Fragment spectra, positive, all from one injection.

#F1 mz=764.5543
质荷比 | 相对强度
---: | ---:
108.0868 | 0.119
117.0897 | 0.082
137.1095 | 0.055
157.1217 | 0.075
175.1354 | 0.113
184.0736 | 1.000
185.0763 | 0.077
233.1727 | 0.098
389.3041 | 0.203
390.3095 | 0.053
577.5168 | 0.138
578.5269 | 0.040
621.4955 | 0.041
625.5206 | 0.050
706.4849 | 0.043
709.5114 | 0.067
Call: Likely formula C44H78NO7P ([M+H]+, ion C44H79NO7P+). A better scan would help confirm this. Estimated probability 0.81. RT 609 s.
Assigned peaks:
- 117.0897: C6H13O2+
- 157.1217: C9H17O2+
- 175.1354: C12H17N+•
- 184.0736: C5H15NO4P+
- 233.1727: C12H25O4+
- 389.3041: C25H41O3+
- 577.5168: C37H69O4+
- 625.5206: C41H69O4+
- 709.5114: C41H74O7P+ (loss of C3H5N)

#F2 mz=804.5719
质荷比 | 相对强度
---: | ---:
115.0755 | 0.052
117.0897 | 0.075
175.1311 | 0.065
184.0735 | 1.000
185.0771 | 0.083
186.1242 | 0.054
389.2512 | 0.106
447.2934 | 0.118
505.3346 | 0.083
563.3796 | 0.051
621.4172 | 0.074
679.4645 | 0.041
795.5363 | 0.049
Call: Tentative composition C43H83NO10P+. A better scan would help confirm this. Estimated probability 0.63. RT 620 s.
Assigned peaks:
- 115.0755: C6H11O2+
- 117.0897: C6H13O2+
- 184.0735: C5H15NO4P+
- 389.2512: C20H37O7+

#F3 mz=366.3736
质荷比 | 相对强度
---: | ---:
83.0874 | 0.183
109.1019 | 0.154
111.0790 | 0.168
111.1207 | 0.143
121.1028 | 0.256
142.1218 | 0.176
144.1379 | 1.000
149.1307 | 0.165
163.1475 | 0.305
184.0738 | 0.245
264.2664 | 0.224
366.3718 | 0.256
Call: Tentative composition C24H48NO+. Estimated probability 0.72. RT 621 s.
Assigned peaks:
- 109.1019: C8H13+
- 142.1218: C8H16NO+
- 144.1379: C8H18NO+
- 163.1475: C12H19+
- 264.2664: C18H34N+
- 366.3718: precursor

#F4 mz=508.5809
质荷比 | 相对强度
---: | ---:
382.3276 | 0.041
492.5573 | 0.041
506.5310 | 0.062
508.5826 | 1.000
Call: Tentative composition C35H74N+. A better scan would help confirm this. RT 630 s.

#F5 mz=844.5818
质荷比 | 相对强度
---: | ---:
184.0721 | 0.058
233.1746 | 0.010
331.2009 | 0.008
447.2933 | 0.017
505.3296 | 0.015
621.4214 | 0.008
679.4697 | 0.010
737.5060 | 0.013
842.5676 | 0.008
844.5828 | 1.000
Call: Tentative composition C47H84NNaO8P+. Another ion of the same compound would help confirm this. Estimated probability 0.89. RT 631 s.
Assigned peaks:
- 233.1746: C12H25O4+
- 621.4214: C34H63NaO6P+
- 844.5828: precursor

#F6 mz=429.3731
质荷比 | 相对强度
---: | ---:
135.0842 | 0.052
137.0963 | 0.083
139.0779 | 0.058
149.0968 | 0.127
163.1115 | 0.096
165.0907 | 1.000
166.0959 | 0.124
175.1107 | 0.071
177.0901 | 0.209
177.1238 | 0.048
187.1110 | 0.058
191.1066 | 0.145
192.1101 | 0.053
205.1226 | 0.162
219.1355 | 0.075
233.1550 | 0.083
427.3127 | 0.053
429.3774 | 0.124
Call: Likely formula C29H48O2 ([M+H]+, ion C29H49O2+). Estimated probability 0.72. RT 642 s.
Structure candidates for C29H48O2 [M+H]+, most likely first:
- C=C(C)CCCC(C)CCCC(C)CCCC1(C)CCc2c(C)c(O)c(C)c(C)c2O1 0.30
- C=C(C)C(CCC(C)CCCC(C)C)CCC1(C)CCc2c(C)c(O)c(C)c(C)c2O1 0.03
- not listed 0.67
Assigned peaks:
- 137.0963: C9H13O+
- 149.0968: C10H13O+
- 163.1115: C11H15O+
- 165.0907: C10H13O2+
- 175.1107: C12H15O+
- 177.0901: C11H13O2+
- 187.1110: C13H15O+
- 191.1066: C12H15O2+
- 205.1226: C13H17O2+

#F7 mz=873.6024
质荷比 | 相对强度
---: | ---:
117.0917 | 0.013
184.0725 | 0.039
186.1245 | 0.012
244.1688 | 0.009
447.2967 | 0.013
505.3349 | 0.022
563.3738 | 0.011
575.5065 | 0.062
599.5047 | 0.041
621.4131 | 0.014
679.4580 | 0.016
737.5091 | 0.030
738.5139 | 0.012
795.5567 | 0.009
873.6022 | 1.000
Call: Mass differences fit C6H6 to 795.5567. By mass alone: 117.0917 C6H13O2+. No confident formula. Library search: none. RT 643 s.

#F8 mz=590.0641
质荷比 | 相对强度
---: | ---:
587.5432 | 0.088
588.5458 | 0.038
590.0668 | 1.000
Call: Reads as inorganic or metal-containing ion. A better scan would help confirm this. Estimated probability 0.78. RT 644 s.

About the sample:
Source given for the study: food metagenome
MS platform: maXis
Study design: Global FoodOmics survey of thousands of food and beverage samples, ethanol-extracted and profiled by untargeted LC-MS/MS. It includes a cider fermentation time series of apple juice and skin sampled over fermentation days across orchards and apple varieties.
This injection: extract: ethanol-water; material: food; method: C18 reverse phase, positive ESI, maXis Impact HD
Study: GFOP - Food - Plate1-26;28
Repository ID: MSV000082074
